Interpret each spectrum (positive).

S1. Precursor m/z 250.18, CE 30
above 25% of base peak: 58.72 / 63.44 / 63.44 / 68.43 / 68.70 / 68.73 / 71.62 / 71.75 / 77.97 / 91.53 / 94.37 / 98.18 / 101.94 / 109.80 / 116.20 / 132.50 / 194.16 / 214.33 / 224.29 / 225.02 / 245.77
The ion is C13H25NNaO2+. Another ion of the same compound would help confirm this. RT = 1195 s

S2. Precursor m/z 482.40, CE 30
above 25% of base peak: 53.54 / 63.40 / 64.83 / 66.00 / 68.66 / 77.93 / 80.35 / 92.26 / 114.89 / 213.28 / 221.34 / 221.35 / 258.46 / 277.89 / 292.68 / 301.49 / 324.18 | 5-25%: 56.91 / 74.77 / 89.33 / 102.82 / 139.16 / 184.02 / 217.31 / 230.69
The ion is C25H56NO7+. A better scan would help confirm this. RT = 1195 s

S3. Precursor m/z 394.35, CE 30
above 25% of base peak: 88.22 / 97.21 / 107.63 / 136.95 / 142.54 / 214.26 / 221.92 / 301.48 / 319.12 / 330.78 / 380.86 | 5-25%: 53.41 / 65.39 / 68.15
The ion is C21H48NO5+. A better scan would help confirm this. RT = 1198 s

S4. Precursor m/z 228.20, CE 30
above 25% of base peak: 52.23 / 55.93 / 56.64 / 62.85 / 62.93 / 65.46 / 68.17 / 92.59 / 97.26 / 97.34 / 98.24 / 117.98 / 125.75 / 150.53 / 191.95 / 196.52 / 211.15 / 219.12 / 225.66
The ion is C13H26NO2+. A better scan would help confirm this. RT = 1200 s

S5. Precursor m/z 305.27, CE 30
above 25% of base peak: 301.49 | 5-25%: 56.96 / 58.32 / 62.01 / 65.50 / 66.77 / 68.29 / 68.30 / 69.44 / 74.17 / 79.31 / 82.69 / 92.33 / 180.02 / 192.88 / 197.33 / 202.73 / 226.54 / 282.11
Best ion formula, uncertain: C17H37O4+. A better scan would help confirm this. RT = 1198 s

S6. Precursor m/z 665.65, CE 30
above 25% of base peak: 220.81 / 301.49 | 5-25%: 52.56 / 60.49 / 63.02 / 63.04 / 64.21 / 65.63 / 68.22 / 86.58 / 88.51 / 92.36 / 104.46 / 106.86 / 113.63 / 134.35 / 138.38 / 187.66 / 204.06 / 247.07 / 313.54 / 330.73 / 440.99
Best ion formula, uncertain: C42H85N2O3+. A better scan would help confirm this. RT = 1195 s

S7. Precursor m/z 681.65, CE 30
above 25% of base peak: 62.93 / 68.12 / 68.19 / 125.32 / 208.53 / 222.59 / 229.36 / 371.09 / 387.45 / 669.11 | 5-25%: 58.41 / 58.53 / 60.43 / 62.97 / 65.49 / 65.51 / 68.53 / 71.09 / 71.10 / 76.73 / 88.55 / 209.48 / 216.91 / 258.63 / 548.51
The ion is C42H85N2O4+. A better scan would help confirm this. RT = 1195 s

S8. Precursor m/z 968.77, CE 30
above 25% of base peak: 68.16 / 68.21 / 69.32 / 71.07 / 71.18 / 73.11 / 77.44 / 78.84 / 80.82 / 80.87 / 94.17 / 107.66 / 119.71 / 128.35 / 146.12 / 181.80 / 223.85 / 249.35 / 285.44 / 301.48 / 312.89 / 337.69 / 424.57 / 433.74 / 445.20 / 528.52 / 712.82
Best ion formula, uncertain: C61H103NNaO6+. Another ion of the same compound would help confirm this. RT = 1196 s

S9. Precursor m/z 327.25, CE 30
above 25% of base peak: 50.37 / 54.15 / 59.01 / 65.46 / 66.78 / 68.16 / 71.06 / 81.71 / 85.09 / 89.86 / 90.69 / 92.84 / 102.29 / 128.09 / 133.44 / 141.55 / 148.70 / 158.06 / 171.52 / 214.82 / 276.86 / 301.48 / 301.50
The ion is C17H36NaO4+. Another ion of the same compound would help confirm this. RT = 1197 s

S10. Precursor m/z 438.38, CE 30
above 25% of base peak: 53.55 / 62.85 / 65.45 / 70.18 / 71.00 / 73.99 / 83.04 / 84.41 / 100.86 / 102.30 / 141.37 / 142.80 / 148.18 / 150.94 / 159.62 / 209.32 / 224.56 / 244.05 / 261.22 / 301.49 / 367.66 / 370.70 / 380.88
The ion is C23H52NO6+. A better scan would help confirm this. RT = 1199 s

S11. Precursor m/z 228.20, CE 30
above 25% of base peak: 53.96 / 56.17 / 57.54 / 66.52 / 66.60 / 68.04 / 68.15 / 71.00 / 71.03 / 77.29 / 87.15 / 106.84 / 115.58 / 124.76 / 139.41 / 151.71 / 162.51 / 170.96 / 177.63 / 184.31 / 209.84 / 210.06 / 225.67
The ion is C13H26NO2+. A better scan would help confirm this. RT = 1194 s

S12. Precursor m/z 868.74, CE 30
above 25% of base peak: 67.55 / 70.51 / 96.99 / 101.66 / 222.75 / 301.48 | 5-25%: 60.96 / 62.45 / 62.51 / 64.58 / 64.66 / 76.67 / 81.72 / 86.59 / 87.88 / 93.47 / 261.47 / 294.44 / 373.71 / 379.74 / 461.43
Best ion formula, uncertain: C53H99NNaO6+. Another ion of the same compound would help confirm this. RT = 1196 s

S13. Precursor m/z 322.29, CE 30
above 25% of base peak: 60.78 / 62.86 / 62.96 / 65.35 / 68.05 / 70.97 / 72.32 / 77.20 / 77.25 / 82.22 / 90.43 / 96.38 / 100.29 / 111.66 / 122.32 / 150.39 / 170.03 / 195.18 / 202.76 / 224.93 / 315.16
The ion is C17H40NO4+. A better scan would help confirm this. RT = 1194 s

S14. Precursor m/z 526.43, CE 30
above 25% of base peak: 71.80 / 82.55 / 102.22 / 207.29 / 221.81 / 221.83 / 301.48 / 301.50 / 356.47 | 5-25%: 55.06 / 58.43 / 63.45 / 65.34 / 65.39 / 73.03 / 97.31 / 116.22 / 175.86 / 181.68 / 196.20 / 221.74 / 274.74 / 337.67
The ion is C27H60NO8+. A better scan would help confirm this. RT = 1193 s

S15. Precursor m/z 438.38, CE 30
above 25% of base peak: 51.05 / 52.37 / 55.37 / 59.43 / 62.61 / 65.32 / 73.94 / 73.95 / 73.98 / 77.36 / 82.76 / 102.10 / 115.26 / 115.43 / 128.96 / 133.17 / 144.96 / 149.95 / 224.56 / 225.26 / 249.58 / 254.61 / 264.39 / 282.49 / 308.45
The ion is C23H52NO6+. A better scan would help confirm this. RT = 1194 s

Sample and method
Mass spectrometer: Thermo Q Exactive HF-X Orbitrap
Method: reversed phase C30, polarity switching
Run type: pooled QC
Run details: sec fraction: QC Pool; chromatography: Reversed phase; Thermo Accucore C30 (150 x 2.1 mm, 2.6 µm); material: Blood (plasma); sample source: Plasma VLDL Fraction
Title: Lipidomics characterization from plasma VLDL fractions isolated from human PNPLA3 wild type and human PNPLA3(I148M) knock in mice.
